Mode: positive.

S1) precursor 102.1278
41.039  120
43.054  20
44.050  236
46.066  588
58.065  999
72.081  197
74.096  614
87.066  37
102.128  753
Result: [M+H]+ of C6H15N; a weak lead is Triethylamine, CCN(CC)CC or something close to it. tR 4511 s.
Structure candidates for C6H15N [M+H]+, most likely first: Triethylamine, CCN(CC)CC, p=0.48 | something else, p=0.52
Fragment ions: 41.039 C3H5+ loss of C3H11N | 44.050 C2H6N+ loss of C4H10 | 58.065 C3H8N+ loss of C3H8 | 72.081 C4H10N+ loss of C2H6 | 74.096 C4H12N+ loss of C2H4 | 102.128 C6H16N+ precursor

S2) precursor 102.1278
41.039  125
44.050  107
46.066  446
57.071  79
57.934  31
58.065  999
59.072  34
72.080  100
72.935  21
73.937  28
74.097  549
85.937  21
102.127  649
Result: [M+H]+ of C6H15N; a weak lead is Triethylamine, CCN(CC)CC or something close to it. Class: Organonitrogen compounds. tR 4544 s.
Structure candidates for C6H15N [M+H]+, most likely first: Triethylamine, CCN(CC)CC, p=0.48 | something else, p=0.52
Fragment ions: 41.039 C3H5+ loss of C3H11N | 44.050 C2H6N+ loss of C4H10 | 46.066 C2H8N+ loss of C4H8 | 58.065 C3H8N+ loss of C3H8 | 72.080 C4H10N+ loss of C2H6 | 74.097 C4H12N+ loss of C2H4 | 102.127 C6H16N+ precursor

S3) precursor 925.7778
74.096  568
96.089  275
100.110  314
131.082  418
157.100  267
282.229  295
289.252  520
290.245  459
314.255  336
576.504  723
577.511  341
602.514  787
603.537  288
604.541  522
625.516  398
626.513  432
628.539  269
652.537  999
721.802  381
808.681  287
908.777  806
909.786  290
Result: By mass alone: 74.096 C4H12N+. tR 4561 s.

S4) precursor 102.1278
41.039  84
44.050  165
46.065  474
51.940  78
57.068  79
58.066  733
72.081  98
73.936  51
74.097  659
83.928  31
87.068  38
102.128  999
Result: [M+H]+ of C6H15N; a weak lead is Triethylamine, CCN(CC)CC or something close to it. tR 4580 s.
Structure candidates for C6H15N [M+H]+, most likely first: Triethylamine, CCN(CC)CC, p=0.47 | something else, p=0.53
Fragment ions: 41.039 C3H5+ loss of C3H11N | 44.050 C2H6N+ loss of C4H10 | 46.065 C2H8N+ loss of C4H8 | 58.066 C3H8N+ loss of C3H8 | 72.081 C4H10N+ loss of C2H6 | 74.097 C4H12N+ loss of C2H4 | 102.128 C6H16N+ precursor

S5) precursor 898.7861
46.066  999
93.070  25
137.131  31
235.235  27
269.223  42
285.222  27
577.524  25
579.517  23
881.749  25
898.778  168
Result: Ion formula probably C57H104NO6+. tR 4608 s.

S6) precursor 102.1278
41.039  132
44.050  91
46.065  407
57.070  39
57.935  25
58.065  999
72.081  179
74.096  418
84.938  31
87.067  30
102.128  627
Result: [M+H]+ of C6H15N; a weak lead is Triethylamine, CCN(CC)CC or something close to it. Class: Organonitrogen compounds. tR 4614 s.
Structure candidates for C6H15N [M+H]+, most likely first: Triethylamine, CCN(CC)CC, p=0.48 | something else, p=0.52
Fragment ions: 41.039 C3H5+ loss of C3H11N | 44.050 C2H6N+ loss of C4H10 | 46.065 C2H8N+ loss of C4H8 | 58.065 C3H8N+ loss of C3H8 | 72.081 C4H10N+ loss of C2H6 | 74.096 C4H12N+ loss of C2H4 | 102.128 C6H16N+ precursor

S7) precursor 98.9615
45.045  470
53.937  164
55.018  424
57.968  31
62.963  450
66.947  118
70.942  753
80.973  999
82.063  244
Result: Reads as inorganic or metal-containing ion. tR 4633 s.

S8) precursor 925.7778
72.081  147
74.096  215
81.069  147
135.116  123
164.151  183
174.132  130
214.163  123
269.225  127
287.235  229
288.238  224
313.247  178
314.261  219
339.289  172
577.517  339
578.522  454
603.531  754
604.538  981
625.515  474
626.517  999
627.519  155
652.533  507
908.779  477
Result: By mass alone: 135.116 C10H15+, 81.069 C6H9+, 74.096 C4H12N+, 72.081 C4H10N+. tR 4641 s.

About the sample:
Organism or sample type: Homo sapiens
Instrument: 6545 Q-TOF LC/MS
Title: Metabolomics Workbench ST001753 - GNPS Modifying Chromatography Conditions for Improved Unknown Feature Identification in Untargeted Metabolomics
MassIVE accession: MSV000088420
